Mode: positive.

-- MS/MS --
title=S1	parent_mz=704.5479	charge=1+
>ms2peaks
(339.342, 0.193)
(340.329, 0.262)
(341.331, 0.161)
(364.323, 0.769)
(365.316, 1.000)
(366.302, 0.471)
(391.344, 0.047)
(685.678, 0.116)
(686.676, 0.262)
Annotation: Tentative composition C39H77NO7P+. What was isolated is the M+2 isotope of that ion. RT = 57.6 min

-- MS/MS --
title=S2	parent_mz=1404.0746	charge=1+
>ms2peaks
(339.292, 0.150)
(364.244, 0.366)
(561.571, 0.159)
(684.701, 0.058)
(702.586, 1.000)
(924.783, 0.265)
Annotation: The ion is C78H153N2O14P2+. Another ion of the same compound would help confirm this. Much of the strong signal is not assigned to this ion. RT = 57.7 min

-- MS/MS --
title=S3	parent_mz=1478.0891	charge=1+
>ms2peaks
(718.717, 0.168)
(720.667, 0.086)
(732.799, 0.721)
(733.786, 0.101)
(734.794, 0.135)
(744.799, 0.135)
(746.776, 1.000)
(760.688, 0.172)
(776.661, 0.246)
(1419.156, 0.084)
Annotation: Tentative composition C82H156N2NaO14P2+. Another ion of the same compound would help confirm this. Much of the strong signal is not assigned to this ion. RT = 57.7 min

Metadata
Species: Homo sapiens
Mass spectrometer: LTQ Orbitrap Velos
Treatment: mock infection
Time: 18 hours
Material: Calu-3 2B4 cells
Method: lipidomics, positive mode
Dataset: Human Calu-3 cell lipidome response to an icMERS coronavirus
